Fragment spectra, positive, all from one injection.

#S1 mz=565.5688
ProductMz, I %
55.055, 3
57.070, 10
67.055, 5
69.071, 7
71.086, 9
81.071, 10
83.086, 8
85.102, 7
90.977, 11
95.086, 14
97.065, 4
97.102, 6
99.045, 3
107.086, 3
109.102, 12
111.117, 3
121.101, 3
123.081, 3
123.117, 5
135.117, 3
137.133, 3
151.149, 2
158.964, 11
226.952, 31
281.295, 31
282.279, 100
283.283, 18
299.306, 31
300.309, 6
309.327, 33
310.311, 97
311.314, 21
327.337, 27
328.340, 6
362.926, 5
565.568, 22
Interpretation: [M+H]+ of C36H72N2O2; probably N-[2-(hexadecanoylamino)ethyl]octadecanamide, CCCCCCCCCCCCCCCCCC(=O)NCCNC(=O)CCCCCCCCCCCCCCC or a near isomer. Retention time: 13.5 min.
Fragment ions: 565.568: precursor; 327.337: C20H43N2O+; 310.311: C20H40NO+; 309.327: C20H41N2+; 299.306: C18H39N2O+; 282.279: C18H36NO+; 281.295: C18H37N2+; 123.117: C9H15+; 109.102: C8H13+; 97.102: C7H13+; 97.065: C6H9O+; 95.086: C7H11+; 85.102: C6H13+; 83.086: C6H11+; 81.071: C6H9+; 71.086: C5H11+; 69.071: C5H9+; 67.055: C5H7+; 57.070: C4H9+
Ranked candidates for C36H72N2O2 [M+H]+: N-[2-(hexadecanoylamino)ethyl]octadecanamide, CCCCCCCCCCCCCCCCCC(=O)NCCNC(=O)CCCCCCCCCCCCCCC, p=70%; other, p=30%

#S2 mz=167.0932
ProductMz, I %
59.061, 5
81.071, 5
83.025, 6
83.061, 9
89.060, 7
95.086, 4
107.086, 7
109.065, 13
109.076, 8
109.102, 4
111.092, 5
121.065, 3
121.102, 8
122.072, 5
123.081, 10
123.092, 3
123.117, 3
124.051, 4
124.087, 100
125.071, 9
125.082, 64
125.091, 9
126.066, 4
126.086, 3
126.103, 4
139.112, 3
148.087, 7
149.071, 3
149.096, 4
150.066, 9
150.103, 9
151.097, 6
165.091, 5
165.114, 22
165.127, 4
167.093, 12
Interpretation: C7H11N4O+; most likely C7H10N4O as [M+H]+. No structure assigned. Retention time: 13.7 min.
Fragment ions: 167.093: precursor; 150.066: C7H8N3O+; 125.082: C5H9N4+; 125.071: C6H9N2O+; 124.087: C6H10N3+; 122.072: C6H8N3+; 111.092: C6H11N2+; 109.076: C6H9N2+; 83.061: C4H7N2+; 83.025: C3H3N2O+; 59.061: C2H7N2+
Ranked candidates for C7H10N4O [M+H]+: N-(2-amino-6-methylpyrimidin-4-yl)acetamide, CC(=O)Nc1cc(C)nc(N)n1, p=6%; CC(=O)Nc1nnc(C)c(C)n1 (in silico), p=5%; other, p=89%

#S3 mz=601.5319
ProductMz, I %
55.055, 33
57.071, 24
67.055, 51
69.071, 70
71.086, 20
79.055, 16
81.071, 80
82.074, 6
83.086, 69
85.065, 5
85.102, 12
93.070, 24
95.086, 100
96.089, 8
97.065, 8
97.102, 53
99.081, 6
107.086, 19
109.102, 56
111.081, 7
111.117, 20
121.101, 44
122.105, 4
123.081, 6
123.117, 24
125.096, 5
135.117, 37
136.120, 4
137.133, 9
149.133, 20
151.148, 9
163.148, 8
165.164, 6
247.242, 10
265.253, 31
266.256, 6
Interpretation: Best ion formula, uncertain: C38H69N2O3+. Retention time: 13.7 min.
Fragment ions: 265.253: C18H33O+; 247.242: C18H31+; 165.164: C12H21+; 163.148: C12H19+; 151.148: C11H19+; 149.133: C11H17+; 137.133: C10H17+; 135.117: C10H15+; 125.096: C8H13O+; 123.117: C9H15+; 123.081: C8H11O+; 121.101: C9H13+; 111.117: C8H15+; 111.081: C7H11O+; 109.102: C8H13+; 107.086: C8H11+; 99.081: C6H11O+; 97.102: C7H13+; 97.065: C6H9O+; 95.086: C7H11+; 93.070: C7H9+; 85.102: C6H13+; 85.065: C5H9O+; 83.086: C6H11+; 81.071: C6H9+; 79.055: C6H7+; 71.086: C5H11+; 69.071: C5H9+; 67.055: C5H7+; 57.071: C4H9+; 55.055: C4H7+

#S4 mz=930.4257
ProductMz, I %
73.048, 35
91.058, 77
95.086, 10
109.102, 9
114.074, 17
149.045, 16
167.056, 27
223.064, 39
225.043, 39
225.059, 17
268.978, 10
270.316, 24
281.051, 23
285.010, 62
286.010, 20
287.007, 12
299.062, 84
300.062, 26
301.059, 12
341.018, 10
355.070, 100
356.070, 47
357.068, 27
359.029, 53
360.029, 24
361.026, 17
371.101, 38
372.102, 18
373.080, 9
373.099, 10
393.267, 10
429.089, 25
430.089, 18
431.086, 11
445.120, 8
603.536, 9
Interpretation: By mass alone: 149.045 C5H9O5+, 109.102 C8H13+, 95.086 C7H11+. Retention time: 13.8 min.

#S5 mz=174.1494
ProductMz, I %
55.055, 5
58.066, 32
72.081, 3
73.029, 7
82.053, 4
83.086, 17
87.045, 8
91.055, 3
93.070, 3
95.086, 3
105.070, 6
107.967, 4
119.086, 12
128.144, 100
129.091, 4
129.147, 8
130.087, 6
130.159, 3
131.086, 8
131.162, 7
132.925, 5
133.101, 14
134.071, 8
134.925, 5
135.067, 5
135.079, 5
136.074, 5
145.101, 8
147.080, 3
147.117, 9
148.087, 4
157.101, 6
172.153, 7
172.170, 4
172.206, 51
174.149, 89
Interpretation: C9H20NO2+; most likely C9H19NO2 as [M+H]+. No structure assigned. Likely class: Carboxylic acids and derivatives. Retention time: 13.9 min.
Fragment ions: 174.149: precursor; 130.087: C6H12NO2+; 128.144: C8H18N+; 87.045: C4H7O2+; 83.086: C6H11+; 73.029: C3H5O2+; 58.066: C3H8N+; 55.055: C4H7+

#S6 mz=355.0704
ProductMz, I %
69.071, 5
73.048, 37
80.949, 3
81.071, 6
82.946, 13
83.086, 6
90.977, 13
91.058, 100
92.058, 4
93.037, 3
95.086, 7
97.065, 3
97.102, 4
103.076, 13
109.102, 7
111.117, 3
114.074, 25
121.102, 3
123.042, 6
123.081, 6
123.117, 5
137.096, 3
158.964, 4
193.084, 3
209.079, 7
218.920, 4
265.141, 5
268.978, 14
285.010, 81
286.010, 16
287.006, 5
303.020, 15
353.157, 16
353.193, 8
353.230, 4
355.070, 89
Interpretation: Likely siloxane background ion. Retention time: 13.9 min.

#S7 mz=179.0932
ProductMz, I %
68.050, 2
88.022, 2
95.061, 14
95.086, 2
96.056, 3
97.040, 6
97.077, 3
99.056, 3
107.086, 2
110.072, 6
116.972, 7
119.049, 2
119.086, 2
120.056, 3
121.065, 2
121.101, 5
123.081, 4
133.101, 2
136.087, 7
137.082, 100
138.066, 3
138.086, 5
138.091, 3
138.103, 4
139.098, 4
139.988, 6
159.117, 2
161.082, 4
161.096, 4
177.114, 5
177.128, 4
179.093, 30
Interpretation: C8H11N4O+; most likely C8H10N4O as [M+H]+. No structure assigned. Retention time: 14.0 min.
Fragment ions: 179.093: precursor; 161.082: C8H9N4+; 137.082: C6H9N4+; 136.087: C7H10N3+; 110.072: C5H8N3+; 97.040: C4H5N2O+; 95.061: C5H7N2+

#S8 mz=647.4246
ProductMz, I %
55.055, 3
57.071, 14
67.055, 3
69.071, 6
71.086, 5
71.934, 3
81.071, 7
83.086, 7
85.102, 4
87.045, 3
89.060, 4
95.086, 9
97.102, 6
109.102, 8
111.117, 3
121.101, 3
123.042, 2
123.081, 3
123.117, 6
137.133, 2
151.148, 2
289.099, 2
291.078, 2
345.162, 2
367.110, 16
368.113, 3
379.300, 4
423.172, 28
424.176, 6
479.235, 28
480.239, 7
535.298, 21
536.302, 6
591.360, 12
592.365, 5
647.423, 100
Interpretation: Candidate ion formulas, none certain: C30H63O14+ 0.27. By mass alone: 151.148 C11H19+, 137.133 C10H17+, 123.117 C9H15+, 123.081 C8H11O+, 121.101 C9H13+, 111.117 C8H15+, 109.102 C8H13+, 97.102 C7H13+, 95.086 C7H11+, 89.060 C4H9O2+, 87.045 C4H7O2+, 85.102 C6H13+, 83.086 C6H11+, 81.071 C6H9+, 71.086 C5H11+, 69.071 C5H9+, 67.055 C5H7+, 57.071 C4H9+, 55.055 C4H7+. Retention time: 14.1 min.

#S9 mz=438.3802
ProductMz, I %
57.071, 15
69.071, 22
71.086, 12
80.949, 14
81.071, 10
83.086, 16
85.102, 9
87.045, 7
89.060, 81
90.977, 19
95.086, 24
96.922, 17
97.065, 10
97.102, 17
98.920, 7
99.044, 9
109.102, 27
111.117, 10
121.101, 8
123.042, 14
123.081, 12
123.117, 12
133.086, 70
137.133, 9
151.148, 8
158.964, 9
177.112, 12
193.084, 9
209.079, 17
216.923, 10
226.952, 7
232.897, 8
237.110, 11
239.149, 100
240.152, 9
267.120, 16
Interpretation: Best ion formula, uncertain: C23H52NO6+. Retention time: 14.1 min.
Fragment ions: 239.149: C10H23O6+; 151.148: C11H19+; 137.133: C10H17+; 123.117: C9H15+; 123.081: C8H11O+; 121.101: C9H13+; 111.117: C8H15+; 109.102: C8H13+; 99.044: C5H7O2+; 97.102: C7H13+; 97.065: C6H9O+; 95.086: C7H11+; 87.045: C4H7O2+; 85.102: C6H13+; 83.086: C6H11+; 81.071: C6H9+; 71.086: C5H11+; 69.071: C5H9+; 57.071: C4H9+
Ranked candidates for C23H48O6 [M+NH4]+: 2-[2-[2-[2-(2-tridecoxyethoxy)ethoxy]ethoxy]ethoxy]ethanol, CCCCCCCCCCCCCOCCOCCOCCOCCOCCO, p=38%; CCCCCCCC(CCCCC)OCCOCCOCCOCCOCCO, p=3%; CCCCCCCCC(CCCC)OCCOCCOCCOCCOCCO, p=3%; other, p=56%

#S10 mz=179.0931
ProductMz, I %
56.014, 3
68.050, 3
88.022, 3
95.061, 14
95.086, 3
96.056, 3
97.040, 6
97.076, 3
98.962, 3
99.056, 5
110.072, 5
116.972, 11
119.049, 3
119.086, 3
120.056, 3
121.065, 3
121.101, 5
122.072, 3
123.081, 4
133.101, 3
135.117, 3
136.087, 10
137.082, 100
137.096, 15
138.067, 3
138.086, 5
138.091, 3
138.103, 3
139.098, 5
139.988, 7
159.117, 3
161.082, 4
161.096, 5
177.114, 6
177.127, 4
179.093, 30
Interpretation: Best ion formula, uncertain: C8H11N4O+. Retention time: 14.4 min.
Fragment ions: 179.093: precursor; 161.082: C8H9N4+; 137.096: C7H11N3+•; 137.082: C6H9N4+; 136.087: C7H10N3+; 110.072: C5H8N3+; 99.056: C4H7N2O+; 97.040: C4H5N2O+; 95.061: C5H7N2+

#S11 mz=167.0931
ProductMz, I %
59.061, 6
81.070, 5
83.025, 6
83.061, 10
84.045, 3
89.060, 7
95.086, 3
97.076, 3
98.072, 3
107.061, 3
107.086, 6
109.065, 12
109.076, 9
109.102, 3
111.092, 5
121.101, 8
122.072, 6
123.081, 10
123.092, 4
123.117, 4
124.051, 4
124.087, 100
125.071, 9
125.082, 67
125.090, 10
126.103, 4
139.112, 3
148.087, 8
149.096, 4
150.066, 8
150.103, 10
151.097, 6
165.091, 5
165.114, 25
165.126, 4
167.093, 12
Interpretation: C7H11N4O+; most likely C7H10N4O as [M+H]+. No structure assigned. Retention time: 14.4 min.
Fragment ions: 167.093: precursor; 150.066: C7H8N3O+; 125.082: C5H9N4+; 125.071: C6H9N2O+; 124.087: C6H10N3+; 122.072: C6H8N3+; 111.092: C6H11N2+; 109.076: C6H9N2+; 83.061: C4H7N2+; 83.025: C3H3N2O+; 59.061: C2H7N2+
Ranked candidates for C7H10N4O [M+H]+: N-(2-amino-6-methylpyrimidin-4-yl)acetamide, CC(=O)Nc1cc(C)nc(N)n1, p=6%; CC(=O)Nc1nnc(C)c(C)n1 (in silico), p=5%; other, p=89%

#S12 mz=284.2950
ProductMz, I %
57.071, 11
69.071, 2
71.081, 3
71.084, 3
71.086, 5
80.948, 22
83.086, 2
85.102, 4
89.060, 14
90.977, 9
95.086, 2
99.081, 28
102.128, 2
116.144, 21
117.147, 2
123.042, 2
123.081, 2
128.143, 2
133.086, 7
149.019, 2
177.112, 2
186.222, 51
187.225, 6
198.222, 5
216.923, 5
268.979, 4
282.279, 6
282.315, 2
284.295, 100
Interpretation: C18H38NO+; most likely C18H37NO as [M+H]+. No structure assigned. Retention time: 14.5 min.
Fragment ions: 284.295: precursor; 198.222: C13H28N+; 186.222: C12H28N+; 128.143: C8H18N+; 116.144: C7H18N+; 102.128: C6H16N+; 99.081: C6H11O+; 85.102: C6H13+; 71.086: C5H11+; 57.071: C4H9+

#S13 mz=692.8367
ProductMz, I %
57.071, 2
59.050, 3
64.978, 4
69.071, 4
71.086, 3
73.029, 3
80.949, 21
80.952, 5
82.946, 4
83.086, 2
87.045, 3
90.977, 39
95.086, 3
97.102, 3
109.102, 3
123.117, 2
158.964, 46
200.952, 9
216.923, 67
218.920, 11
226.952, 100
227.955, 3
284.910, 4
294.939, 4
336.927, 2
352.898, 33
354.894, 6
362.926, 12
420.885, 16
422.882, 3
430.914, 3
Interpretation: Likely inorganic or metal-containing ion. Retention time: 14.5 min.

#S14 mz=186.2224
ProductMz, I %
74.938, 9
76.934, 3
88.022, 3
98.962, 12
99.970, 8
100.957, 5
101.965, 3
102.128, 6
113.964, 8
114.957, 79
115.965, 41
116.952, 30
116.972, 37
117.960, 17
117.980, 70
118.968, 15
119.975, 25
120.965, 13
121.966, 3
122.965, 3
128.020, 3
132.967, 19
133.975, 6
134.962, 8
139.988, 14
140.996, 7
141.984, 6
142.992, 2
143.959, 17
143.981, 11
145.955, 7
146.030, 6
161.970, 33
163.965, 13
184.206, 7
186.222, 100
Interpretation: Best ion formula, uncertain: C12H28N+. Possibly formed in the source. Much of the strong signal is not assigned to this ion. Retention time: 14.6 min.

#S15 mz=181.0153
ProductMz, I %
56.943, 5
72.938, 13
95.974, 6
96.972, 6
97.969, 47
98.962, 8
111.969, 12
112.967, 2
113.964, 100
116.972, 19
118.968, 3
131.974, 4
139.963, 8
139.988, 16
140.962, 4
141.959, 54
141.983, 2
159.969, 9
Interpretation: Likely inorganic or metal-containing ion. Retention time: 14.6 min.

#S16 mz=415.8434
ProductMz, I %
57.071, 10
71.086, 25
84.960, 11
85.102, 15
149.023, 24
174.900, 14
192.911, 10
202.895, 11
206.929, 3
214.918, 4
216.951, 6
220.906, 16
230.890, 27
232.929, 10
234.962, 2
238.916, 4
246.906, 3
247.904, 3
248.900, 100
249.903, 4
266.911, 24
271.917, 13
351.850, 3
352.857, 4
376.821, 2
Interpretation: Likely inorganic or metal-containing ion. Retention time: 14.7 min.

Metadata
MS platform: Q Exactive HF-X
Sample metadata: run type: blank; method: positive mode, MS2, Q Exactive HF-X
Study: DOM Interlab-LCMS 2021 - lab 18
Keywords: DOM, Interlab LCMS
Repository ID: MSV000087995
